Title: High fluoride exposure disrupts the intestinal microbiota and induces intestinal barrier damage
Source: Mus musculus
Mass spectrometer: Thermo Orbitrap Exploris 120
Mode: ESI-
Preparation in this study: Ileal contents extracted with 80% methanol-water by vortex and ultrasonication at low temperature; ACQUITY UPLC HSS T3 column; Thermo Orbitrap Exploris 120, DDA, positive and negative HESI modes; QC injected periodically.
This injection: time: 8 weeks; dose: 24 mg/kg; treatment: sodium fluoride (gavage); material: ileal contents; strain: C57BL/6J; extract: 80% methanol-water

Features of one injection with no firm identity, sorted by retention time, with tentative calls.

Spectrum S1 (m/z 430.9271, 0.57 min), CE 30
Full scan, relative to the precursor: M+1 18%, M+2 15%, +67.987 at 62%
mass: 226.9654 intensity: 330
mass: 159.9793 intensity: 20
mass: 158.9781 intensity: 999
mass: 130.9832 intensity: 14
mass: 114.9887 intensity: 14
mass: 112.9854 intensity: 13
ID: Reads as inorganic or metal-containing ion.

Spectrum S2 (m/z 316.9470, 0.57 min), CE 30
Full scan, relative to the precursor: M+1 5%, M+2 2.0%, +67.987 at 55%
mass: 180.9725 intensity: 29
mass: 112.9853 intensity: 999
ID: Probably not a sample metabolite as such: salt cluster ion, C5HO6F6Na2-.

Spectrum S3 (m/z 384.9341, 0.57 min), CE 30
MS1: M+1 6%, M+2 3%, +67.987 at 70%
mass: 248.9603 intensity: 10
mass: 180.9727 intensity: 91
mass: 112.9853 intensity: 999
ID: Probably not a sample metabolite as such: salt cluster ion, C6O6F9Na2-.

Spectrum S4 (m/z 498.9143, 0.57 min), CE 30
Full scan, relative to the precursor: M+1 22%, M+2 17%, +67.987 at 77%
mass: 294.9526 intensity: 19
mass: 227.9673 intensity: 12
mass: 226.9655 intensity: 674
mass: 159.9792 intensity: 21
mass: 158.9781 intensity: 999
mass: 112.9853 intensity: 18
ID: Reads as inorganic or metal-containing ion.

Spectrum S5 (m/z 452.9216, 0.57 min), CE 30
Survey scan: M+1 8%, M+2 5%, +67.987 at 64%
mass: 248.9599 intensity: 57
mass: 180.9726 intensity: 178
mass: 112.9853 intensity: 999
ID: Probably not a sample metabolite as such: salt cluster ion, C7H7O14Na6-.

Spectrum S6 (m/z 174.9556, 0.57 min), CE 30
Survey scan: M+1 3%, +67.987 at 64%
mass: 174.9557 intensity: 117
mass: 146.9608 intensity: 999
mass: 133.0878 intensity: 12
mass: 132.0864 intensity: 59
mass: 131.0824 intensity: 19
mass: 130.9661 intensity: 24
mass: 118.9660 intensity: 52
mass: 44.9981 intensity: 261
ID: Reads as inorganic or metal-containing ion.

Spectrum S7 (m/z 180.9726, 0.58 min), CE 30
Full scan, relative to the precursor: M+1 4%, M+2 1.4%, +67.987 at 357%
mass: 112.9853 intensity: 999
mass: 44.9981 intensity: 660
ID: [M-H+HCOONa]- of C2HF3O2, probably Trifluoroacetic acid, O=C(O)C(F)(F)F. Likely class: Carboxylic acids and derivatives. This ion alone may not settle the call.
Assigned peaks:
- m/z 44.9981 CHO2-
- m/z 112.9853 C2F3O2-

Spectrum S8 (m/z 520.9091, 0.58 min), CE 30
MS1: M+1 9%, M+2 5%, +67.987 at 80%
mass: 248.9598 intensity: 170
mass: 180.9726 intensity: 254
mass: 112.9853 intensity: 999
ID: Reads as inorganic or metal-containing ion.

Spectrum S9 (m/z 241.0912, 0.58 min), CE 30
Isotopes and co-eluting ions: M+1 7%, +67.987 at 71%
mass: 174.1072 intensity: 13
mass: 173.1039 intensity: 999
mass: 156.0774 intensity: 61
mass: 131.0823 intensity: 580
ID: [M-H+HCOONa]- of C6H14N4O2, probably Arginine, NC(N)=NCCCC(N)C(=O)O. Likely class: Carboxylic acids and derivatives. This ion alone may not settle the call.
Assigned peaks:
- m/z 131.0823 C5H11N2O2-
- m/z 156.0774 C6H10N3O2-
- m/z 173.1039 C6H13N4O2-

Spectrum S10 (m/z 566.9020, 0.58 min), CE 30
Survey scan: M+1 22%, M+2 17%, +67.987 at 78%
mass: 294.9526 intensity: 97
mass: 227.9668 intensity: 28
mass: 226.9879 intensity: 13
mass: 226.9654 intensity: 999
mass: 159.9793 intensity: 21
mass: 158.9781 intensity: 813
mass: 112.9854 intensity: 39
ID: Reads as inorganic or metal-containing ion.

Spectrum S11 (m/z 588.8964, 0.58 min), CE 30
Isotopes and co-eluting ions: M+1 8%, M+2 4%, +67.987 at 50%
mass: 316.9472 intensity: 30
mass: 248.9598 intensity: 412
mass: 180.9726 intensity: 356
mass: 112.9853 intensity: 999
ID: Reads as inorganic or metal-containing ion.

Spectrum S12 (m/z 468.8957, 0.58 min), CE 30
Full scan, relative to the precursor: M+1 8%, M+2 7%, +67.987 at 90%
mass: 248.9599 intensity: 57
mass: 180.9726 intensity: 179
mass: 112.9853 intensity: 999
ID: Probably not a sample metabolite as such: salt cluster ion, C7H3O10F6Na3K-.

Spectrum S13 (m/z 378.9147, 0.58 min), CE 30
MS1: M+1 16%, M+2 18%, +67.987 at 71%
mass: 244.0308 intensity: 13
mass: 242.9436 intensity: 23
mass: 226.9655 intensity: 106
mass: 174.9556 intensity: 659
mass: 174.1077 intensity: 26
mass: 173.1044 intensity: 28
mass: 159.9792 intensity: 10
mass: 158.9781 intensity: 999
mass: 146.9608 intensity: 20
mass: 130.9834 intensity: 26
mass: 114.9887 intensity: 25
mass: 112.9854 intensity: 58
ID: Reads as inorganic or metal-containing ion.

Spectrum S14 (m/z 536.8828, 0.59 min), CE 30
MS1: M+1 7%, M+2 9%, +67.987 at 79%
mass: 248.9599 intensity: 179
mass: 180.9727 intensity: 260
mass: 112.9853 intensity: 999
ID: Reads as inorganic or metal-containing ion.

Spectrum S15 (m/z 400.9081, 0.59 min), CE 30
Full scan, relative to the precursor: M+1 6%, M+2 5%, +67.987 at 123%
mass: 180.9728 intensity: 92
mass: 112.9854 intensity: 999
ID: Probably not a sample metabolite as such: salt cluster ion, C6O6F9NaK-.

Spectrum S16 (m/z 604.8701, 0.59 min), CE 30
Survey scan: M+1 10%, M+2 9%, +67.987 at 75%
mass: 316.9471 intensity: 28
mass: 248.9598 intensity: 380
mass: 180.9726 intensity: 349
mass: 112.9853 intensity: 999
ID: Reads as inorganic or metal-containing ion.

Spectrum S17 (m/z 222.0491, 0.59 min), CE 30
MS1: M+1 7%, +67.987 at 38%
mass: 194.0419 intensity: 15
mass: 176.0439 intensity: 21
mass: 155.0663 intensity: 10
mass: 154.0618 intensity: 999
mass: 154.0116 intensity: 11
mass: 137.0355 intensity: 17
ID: [M-H+HCOONa]- of C6H9N3O2, probably histidine, NC(Cc1c[nH]cn1)C(=O)O. Likely class: Carboxylic acids and derivatives. This ion alone may not settle the call.
Assigned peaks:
- m/z 154.0618 C6H8N3O2-

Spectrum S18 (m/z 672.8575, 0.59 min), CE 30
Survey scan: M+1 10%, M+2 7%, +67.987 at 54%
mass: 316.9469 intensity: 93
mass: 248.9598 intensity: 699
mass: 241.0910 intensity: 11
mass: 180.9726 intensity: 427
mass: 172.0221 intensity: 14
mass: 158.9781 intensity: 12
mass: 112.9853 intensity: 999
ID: Reads as inorganic or metal-containing ion.

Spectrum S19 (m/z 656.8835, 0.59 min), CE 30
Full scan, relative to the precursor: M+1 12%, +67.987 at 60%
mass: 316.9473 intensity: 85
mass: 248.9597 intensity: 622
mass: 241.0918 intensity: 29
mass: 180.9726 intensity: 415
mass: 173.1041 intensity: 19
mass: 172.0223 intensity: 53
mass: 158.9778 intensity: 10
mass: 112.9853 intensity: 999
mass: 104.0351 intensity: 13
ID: Reads as inorganic or metal-containing ion.

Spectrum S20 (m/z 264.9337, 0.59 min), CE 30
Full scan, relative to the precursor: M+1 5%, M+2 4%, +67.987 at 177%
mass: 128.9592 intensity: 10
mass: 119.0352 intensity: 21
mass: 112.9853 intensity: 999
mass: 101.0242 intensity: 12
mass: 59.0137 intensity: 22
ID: Reads as inorganic or metal-containing ion.

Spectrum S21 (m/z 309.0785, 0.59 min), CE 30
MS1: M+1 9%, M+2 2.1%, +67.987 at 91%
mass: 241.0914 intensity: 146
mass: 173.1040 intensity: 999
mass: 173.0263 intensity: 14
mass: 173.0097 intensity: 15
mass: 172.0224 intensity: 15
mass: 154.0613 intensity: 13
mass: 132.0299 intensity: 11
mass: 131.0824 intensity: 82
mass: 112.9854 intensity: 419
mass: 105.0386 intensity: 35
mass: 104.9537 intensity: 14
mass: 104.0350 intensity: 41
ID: No confident match or formula.

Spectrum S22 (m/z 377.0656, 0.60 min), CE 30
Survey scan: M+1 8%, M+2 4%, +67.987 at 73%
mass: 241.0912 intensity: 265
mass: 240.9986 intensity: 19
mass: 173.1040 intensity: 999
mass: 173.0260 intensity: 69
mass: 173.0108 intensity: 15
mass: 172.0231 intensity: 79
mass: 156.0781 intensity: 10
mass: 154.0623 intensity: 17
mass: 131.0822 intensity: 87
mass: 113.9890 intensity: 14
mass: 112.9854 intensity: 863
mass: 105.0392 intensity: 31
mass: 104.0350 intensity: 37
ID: Low-mass fragments fit 173.1040 C6H13N4O2-, 131.0822 C5H11N2O2-.

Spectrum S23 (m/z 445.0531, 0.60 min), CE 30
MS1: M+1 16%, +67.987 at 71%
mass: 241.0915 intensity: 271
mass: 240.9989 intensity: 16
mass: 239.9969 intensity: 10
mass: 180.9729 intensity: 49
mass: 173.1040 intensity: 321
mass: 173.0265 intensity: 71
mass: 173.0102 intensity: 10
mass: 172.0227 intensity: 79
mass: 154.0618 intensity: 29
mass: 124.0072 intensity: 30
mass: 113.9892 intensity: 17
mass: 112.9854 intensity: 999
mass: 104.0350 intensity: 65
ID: Low-mass fragments fit 173.1040 C6H13N4O2-, 104.0350 C3H6NO3-.

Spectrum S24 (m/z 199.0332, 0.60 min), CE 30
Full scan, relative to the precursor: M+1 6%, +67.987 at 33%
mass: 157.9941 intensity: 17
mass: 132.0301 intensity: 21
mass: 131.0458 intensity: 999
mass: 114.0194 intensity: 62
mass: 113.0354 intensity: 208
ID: Low-mass fragments fit 114.0194 C4H4NO3-, 113.0354 C4H5N2O2-.

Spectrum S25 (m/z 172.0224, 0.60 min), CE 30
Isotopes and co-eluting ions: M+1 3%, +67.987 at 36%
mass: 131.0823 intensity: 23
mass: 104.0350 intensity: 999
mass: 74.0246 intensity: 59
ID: [M-H+HCOONa]- of C3H7NO3, probably SERINE, NC(CO)C(=O)O. Likely class: Carboxylic acids and derivatives. This ion alone may not settle the call.
Assigned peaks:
- m/z 74.0246 C2H4NO2- glycinate
- m/z 104.0350 C3H6NO3-

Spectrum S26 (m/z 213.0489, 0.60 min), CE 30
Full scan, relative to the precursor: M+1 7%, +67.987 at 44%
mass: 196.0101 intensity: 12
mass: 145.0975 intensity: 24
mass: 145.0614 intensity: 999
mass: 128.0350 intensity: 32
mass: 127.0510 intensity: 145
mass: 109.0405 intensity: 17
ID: [M-H+HCOONa]- of C5H10N2O3, probably Glutamine, NC(=O)CCC(N)C(=O)O. Likely class: Carboxylic acids and derivatives. This ion alone may not settle the call.
Assigned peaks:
- m/z 127.0510 C5H7N2O2- (piece *C(=O)C(N)CCC(N)=O)
- m/z 145.0614 C5H9N2O3-

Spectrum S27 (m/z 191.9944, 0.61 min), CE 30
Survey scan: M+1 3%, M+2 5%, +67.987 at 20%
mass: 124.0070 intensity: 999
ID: Best structure, with high confidence: Taurine, NCCS(=O)(=O)O (C2H7NO3S, [M-H+HCOONa]-). Likely class: Organic sulfonic acids and derivatives. This ion alone may not settle the call.
Assigned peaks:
- m/z 124.0070 C2H6NO3S- taurine

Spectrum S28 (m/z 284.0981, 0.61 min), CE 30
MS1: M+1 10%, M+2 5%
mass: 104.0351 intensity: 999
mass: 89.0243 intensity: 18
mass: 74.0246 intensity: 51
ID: Likely formula C9H19NO9 ([M-H]-, ion C9H18NO9-). Likely class: Carboxylic acids and derivatives.
Structure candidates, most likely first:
- 16% NC(CO)C(=O)OC(O)C(O)C(O)C(O)C(O)CO as [M-H]- (in silico)
- 7% NC(CO)C(=O)OCC(O)C(O)C(O)CO as [M+HCOO]-
- 77% something else
Assigned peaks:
- m/z 74.0246 C2H4NO2-
- m/z 104.0351 C3H6NO3-

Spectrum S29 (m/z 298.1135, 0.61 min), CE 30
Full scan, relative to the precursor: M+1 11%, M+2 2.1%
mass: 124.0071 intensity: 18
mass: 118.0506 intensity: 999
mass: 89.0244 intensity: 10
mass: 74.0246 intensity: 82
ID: Likely formula C9H19NO7 ([M+HCOO]-, ion C10H20NO9-).
Structure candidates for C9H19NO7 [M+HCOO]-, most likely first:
- 16% CC(O)C(N)C(=O)OCC(O)C(O)C(O)CO (in silico)
- 84% something else
Assigned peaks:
- m/z 74.0246 C2H4NO2-
- m/z 118.0506 C4H8NO3-
